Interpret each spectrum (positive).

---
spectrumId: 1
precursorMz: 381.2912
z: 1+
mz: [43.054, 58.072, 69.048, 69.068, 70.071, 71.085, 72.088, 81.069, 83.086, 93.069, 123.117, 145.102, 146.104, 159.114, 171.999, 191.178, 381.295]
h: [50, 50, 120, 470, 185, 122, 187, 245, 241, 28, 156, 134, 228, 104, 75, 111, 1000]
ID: Low-mass fragments fit 145.102 C11H13+, 123.117 C9H15+, 93.069 C7H9+, 83.086 C6H11+, 71.085 C5H11+, 43.054 C3H7+. No confident formula. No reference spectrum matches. Retention 9.1 min.

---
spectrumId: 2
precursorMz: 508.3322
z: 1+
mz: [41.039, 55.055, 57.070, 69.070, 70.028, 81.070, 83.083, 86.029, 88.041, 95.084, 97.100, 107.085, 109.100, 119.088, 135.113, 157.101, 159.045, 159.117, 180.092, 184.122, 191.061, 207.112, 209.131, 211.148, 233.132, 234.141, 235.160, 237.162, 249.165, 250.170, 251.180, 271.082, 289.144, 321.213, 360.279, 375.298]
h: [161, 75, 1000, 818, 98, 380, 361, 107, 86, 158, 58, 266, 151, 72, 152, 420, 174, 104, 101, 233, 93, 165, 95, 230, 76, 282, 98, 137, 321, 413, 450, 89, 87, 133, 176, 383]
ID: Low-mass fragments fit 159.117 C12H15+, 157.101 C12H13+, 109.100 C8H13+, 107.085 C8H11+, 81.070 C6H9+, 70.028 C3H4NO+, 69.070 C5H9+, 57.070 C4H9+, 55.055 C4H7+, 41.039 C3H5+. No confident formula. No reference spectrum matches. Retention 8.6 min.

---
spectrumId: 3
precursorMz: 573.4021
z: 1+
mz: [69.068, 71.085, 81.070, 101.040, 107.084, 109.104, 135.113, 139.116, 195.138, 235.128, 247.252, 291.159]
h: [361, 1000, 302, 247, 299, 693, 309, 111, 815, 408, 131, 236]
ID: Low-mass fragments fit 81.070 C6H9+, 71.085 C5H11+. No confident formula. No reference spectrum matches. Retention 11.1 min.

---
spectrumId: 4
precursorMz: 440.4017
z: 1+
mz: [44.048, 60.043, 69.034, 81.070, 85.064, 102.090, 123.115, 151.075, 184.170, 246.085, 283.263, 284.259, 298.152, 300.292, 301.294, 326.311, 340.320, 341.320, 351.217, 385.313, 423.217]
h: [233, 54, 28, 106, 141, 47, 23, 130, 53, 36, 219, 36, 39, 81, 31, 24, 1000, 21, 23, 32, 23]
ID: Low-mass fragments fit 81.070 C6H9+, 44.048 C2H6N+. No confident formula. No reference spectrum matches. Retention 8.1 min.

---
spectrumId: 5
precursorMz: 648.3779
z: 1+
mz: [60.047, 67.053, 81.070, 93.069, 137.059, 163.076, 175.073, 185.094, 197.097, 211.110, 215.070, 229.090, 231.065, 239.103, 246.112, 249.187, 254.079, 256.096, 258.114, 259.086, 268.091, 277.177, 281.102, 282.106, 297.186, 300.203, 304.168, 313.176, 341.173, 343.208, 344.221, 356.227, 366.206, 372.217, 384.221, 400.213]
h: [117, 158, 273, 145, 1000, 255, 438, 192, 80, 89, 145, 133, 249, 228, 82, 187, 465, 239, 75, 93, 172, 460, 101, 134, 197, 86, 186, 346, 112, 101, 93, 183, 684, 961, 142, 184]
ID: Low-mass fragments fit 93.069 C7H9+, 81.070 C6H9+. No confident formula. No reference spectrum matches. Retention 8.5 min.

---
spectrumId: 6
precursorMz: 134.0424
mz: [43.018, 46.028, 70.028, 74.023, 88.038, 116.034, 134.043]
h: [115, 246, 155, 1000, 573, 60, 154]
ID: Low-mass fragments fit 116.034 C4H6NO3+, 88.038 C3H6NO2+, 74.023 C2H4NO2+, 70.028 C3H4NO+. No confident formula. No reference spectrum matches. Retention 8.7 min.

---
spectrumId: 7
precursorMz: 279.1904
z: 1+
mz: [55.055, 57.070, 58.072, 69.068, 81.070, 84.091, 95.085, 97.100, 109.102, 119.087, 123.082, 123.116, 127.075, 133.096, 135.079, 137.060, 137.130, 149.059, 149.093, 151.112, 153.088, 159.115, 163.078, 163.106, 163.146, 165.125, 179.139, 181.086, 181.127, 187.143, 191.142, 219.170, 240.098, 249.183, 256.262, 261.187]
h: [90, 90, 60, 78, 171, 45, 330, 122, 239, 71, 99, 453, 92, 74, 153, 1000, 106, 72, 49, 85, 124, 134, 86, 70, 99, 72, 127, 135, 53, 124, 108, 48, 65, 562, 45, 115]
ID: Low-mass fragments fit 133.096 C5H13N2O2+, 123.116 C9H15+, 109.102 C8H13+, 97.100 C7H13+, 95.085 C7H11+, 81.070 C6H9+, 57.070 C4H9+, 55.055 C4H7+. No confident formula. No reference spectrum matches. Retention 8.4 min.

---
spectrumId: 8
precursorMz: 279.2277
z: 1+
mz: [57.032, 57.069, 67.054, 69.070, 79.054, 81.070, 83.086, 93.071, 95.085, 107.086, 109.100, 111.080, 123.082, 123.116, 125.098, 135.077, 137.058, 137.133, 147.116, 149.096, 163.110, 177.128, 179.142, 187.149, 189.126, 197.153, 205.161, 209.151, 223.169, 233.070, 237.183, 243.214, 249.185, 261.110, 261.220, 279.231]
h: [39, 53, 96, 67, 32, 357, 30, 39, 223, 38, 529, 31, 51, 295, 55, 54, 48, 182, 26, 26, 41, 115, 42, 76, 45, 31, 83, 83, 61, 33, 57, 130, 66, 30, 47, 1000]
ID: Low-mass fragments fit 79.054 C6H7+, 69.070 C5H9+, 67.054 C5H7+, 57.069 C4H9+. Candidate ion formulas, none certain: C13H31N2O4+ 0.20. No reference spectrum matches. Retention 8.4 min.

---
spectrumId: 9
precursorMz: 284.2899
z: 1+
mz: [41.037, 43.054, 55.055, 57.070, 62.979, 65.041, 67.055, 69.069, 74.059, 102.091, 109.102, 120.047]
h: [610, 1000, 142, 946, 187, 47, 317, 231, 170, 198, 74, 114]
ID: Low-mass fragments fit 74.059 C3H8NO+, 67.055 C5H7+, 57.070 C4H9+, 55.055 C4H7+, 43.054 C3H7+. No confident formula. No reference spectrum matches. Retention 9.0 min.

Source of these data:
Species: Penicillium atrosanguineum
MS platform: 6545 Q-TOF LC/MS
Preparation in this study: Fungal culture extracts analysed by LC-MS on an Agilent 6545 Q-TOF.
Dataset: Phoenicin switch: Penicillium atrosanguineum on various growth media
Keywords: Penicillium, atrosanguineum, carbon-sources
